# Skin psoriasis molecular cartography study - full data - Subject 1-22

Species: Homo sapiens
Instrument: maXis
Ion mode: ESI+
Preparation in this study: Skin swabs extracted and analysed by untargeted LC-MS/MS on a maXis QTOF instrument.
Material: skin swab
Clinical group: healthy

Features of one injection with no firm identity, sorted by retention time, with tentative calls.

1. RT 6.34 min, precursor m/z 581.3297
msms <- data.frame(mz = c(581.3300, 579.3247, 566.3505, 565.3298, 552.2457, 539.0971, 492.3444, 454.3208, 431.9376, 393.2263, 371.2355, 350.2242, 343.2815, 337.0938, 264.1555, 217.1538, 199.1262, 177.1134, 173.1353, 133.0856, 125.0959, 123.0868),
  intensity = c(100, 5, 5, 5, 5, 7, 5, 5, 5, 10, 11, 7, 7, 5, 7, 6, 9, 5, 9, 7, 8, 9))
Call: Best ion formula, uncertain: C29H50NaO10+. Another ion of the same compound would help confirm this.

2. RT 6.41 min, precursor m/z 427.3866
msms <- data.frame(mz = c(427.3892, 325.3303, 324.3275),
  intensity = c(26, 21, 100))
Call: [M+H]+ of C25H50N2O3; a weak lead is carboxymethyl-dimethyl-[3-(octadecanoylamino)propyl]azanium, CCCCCCCCCCCCCCCCCC(=O)NCCC[N+](C)(C)CC(=O)[O-] or something close to it. Confidence 0.69.
Chance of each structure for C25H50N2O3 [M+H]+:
  carboxymethyl-dimethyl-[3-(octadecanoylamino)propyl]azanium, CCCCCCCCCCCCCCCCCC(=O)NCCC[N+](C)(C)CC(=O)[O-] (0.69)
  CC(C)CCCCCCCCCCCCCCC(=O)NCCC[N+](C)(C)CC(=O)[O-] (0.06)
  not listed (0.25)

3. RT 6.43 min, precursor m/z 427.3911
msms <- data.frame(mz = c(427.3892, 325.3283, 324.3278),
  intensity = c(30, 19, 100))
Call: [M+H]+ of C25H50N2O3; a weak lead is carboxymethyl-dimethyl-[3-(octadecanoylamino)propyl]azanium, CCCCCCCCCCCCCCCCCC(=O)NCCC[N+](C)(C)CC(=O)[O-] or something close to it. A better scan would help confirm this. Confidence 0.55.
Chance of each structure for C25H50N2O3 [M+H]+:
  carboxymethyl-dimethyl-[3-(octadecanoylamino)propyl]azanium, CCCCCCCCCCCCCCCCCC(=O)NCCC[N+](C)(C)CC(=O)[O-] (0.55)
  CC(C)CCCCCCCCCCCCCCC(=O)NCCC[N+](C)(C)CC(=O)[O-] (0.04)
  not listed (0.41)

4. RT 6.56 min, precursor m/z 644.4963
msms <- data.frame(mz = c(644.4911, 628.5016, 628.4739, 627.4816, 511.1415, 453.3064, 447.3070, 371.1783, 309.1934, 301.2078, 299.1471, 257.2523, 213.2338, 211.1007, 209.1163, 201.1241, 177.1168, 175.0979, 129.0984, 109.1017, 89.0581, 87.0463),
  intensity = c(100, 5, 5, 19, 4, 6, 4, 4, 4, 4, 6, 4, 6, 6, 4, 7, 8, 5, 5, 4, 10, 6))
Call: Ion formula C32H70NO11+; adduct and structure open. A better scan would help confirm this.

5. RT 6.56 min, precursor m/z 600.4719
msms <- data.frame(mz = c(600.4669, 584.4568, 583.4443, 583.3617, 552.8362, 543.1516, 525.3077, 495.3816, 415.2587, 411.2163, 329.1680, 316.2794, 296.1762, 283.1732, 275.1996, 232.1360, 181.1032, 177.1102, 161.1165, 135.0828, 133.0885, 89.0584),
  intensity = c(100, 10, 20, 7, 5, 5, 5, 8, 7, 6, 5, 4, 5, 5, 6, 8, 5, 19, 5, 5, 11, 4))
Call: Ion formula C30H66NO10+; adduct and structure open. A better scan would help confirm this.

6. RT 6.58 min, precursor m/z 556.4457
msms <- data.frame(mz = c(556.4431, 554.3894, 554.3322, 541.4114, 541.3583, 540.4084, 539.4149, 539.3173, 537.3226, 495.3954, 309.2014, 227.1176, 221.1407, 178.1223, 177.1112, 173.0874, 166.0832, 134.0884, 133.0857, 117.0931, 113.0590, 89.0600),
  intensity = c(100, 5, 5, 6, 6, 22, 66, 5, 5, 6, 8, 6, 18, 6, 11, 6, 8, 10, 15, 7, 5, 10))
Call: Ion formula C28H62NO9+; adduct and structure open. A better scan would help confirm this. Confidence 0.92.

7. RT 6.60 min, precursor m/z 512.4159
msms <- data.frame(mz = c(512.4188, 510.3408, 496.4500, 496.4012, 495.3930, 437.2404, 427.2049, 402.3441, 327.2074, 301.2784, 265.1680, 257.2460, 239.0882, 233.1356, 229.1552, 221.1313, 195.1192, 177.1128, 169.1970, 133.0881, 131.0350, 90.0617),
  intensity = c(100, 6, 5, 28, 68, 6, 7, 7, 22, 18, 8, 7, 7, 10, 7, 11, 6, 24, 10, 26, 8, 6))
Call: Fragment formulas: 257.2460 C16H33O2+, 177.1128 C8H17O4+. Best ion formula, uncertain: C26H58NO8+.

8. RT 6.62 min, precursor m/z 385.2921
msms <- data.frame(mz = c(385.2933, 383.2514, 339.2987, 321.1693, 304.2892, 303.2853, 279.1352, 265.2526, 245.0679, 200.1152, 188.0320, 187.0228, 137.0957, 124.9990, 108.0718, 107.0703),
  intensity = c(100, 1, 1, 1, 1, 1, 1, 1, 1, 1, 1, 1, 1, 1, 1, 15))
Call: [M+Na]+ of C20H42O5; a weak lead is 3,6,9,12-Tetraoxatetracosan-1-ol, CCCCCCCCCCCCOCCOCCOCCOCCO or something close to it. Another ion of the same compound would help confirm this. Confidence 0.52.

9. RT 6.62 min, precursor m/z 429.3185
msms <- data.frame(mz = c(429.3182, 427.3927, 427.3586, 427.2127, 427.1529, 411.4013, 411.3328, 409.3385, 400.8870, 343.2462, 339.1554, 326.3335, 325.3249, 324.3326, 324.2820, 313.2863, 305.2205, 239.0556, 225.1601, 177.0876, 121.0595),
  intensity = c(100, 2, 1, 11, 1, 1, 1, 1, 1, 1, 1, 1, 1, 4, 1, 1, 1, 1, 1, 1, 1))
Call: Best ion formula, uncertain: C24H45O6+. A better scan would help confirm this.

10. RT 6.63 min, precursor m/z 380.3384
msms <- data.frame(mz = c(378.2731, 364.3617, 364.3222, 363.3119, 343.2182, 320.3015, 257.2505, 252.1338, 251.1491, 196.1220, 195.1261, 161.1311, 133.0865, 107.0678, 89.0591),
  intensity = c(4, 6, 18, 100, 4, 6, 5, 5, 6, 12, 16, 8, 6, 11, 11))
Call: Fragments: 363.3119 C20H43O5+, 161.1311 C12H17+. Likely 3,6,9,12-Tetraoxatetracosan-1-ol, CCCCCCCCCCCCOCCOCCOCCOCCO or a close isomer (C20H42O5, [M+NH4]+). Confidence 0.77.
Chance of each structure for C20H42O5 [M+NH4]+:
  3,6,9,12-Tetraoxatetracosan-1-ol, CCCCCCCCCCCCOCCOCCOCCOCCO (0.77)
  not listed (0.23)

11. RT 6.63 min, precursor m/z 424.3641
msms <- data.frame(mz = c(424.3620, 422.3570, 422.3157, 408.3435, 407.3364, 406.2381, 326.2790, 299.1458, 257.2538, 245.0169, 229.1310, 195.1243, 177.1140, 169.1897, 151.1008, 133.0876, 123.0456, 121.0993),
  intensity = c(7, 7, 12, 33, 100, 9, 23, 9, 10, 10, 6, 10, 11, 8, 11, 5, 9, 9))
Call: Likely Laureth-5, CCCCCCCCCCCCOCCOCCOCCOCCOCCO or a close isomer (C22H46O6, [M+NH4]+). A better scan would help confirm this. Confidence 0.74.
Chance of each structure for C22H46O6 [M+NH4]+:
  Laureth-5, CCCCCCCCCCCCOCCOCCOCCOCCOCCO (0.74)
  not listed (0.26)

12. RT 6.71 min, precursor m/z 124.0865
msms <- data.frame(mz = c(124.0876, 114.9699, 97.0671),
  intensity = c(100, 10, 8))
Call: Ion formula C6H10N3+; adduct and structure open. A better scan would help confirm this.

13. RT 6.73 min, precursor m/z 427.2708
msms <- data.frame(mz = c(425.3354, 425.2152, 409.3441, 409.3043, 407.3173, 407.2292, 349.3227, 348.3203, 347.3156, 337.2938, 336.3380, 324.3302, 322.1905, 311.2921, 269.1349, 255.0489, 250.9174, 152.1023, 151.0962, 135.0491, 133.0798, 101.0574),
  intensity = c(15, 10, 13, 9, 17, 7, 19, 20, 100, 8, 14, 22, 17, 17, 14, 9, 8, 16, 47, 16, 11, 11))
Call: Ion formula C20H43O7S+; adduct and structure open. A better scan would help confirm this. Some main peaks are unassigned, so the spectrum may be mixed.

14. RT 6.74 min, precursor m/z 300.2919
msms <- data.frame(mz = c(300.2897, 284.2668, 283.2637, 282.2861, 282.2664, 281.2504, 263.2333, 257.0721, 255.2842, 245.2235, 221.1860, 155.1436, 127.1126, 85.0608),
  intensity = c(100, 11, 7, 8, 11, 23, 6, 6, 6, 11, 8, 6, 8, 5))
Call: Ion formula C18H38NO2+; adduct and structure open. A better scan would help confirm this.

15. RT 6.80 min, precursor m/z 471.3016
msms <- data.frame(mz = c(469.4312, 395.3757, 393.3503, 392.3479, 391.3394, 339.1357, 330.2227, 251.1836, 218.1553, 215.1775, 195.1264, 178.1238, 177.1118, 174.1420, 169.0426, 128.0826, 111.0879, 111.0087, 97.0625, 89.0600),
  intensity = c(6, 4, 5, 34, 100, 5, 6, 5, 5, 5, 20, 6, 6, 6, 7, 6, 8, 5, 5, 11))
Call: Best ion formula, uncertain: C22H47O8S+. A better scan would help confirm this. Confidence 0.70.
Chance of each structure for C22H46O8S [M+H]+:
  CCCCCCCCCCCCCCOCCOCCOCCOCCOS(=O)(=O)O (0.27)
  CCCCCCCCCCCCOCCOCCOCCOCC(CC)OS(=O)(=O)O (0.09)
  CCCCCCCCCCOCCCOCCCOCCCOCCCOS(=O)(=O)O (0.04)
  not listed (0.60)

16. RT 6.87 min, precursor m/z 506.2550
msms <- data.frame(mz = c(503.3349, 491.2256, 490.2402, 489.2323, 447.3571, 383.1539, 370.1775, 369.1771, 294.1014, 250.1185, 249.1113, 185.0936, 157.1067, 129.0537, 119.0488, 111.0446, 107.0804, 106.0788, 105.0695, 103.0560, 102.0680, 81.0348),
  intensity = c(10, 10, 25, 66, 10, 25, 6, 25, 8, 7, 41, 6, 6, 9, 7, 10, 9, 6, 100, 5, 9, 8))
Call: Ion formula C30H36NO6+; adduct and structure open. A better scan would help confirm this.

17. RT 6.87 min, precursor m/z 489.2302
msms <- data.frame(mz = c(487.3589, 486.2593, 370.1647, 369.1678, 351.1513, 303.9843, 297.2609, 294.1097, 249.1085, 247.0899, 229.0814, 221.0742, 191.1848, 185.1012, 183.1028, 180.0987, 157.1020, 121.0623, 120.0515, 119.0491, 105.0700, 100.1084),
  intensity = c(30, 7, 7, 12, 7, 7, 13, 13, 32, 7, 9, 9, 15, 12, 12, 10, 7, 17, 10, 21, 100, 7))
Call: Best ion formula, uncertain: C30H33O6+. Another ion of the same compound would help confirm this. Confidence 0.60.

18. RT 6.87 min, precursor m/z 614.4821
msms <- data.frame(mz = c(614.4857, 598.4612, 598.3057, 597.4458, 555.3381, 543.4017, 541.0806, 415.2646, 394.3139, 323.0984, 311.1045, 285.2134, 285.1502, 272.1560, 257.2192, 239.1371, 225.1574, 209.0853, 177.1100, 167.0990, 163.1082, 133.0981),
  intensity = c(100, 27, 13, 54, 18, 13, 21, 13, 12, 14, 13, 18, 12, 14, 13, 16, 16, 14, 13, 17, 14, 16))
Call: Best ion formula, uncertain: C31H68NO10+. A better scan would help confirm this.

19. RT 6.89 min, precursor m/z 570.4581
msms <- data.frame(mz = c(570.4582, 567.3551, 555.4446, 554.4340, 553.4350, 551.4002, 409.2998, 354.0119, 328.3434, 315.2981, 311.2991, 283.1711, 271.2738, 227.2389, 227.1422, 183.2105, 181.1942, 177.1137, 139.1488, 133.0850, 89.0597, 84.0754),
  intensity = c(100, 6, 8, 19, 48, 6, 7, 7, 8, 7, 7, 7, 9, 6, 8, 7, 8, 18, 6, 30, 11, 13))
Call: Best ion formula, uncertain: C29H64NO9+. Another ion of the same compound would help confirm this.

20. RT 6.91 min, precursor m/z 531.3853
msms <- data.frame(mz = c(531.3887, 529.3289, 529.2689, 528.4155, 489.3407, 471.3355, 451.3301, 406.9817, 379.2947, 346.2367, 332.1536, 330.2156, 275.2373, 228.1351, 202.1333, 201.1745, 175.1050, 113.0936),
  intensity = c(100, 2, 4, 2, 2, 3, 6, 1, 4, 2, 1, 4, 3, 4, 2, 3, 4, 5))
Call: Best ion formula, uncertain: C27H56NaO8+. Another ion of the same compound would help confirm this.

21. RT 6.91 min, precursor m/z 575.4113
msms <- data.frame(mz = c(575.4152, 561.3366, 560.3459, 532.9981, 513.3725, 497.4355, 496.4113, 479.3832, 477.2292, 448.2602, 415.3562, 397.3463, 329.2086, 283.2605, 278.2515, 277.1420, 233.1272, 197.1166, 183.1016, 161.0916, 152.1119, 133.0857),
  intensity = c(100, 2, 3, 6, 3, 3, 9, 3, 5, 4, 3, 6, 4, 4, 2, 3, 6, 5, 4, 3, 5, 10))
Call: Best ion formula, uncertain: C29H60NaO9+. Another ion of the same compound would help confirm this.

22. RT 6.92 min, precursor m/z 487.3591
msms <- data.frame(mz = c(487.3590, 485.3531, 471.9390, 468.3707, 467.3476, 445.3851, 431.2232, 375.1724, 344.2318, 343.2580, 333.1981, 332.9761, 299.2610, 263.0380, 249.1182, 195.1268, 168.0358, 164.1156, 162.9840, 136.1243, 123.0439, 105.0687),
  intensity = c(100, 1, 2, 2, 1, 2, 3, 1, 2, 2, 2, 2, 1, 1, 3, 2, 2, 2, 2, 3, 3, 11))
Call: Best ion formula, uncertain: C25H52NaO7+. Another ion of the same compound would help confirm this.
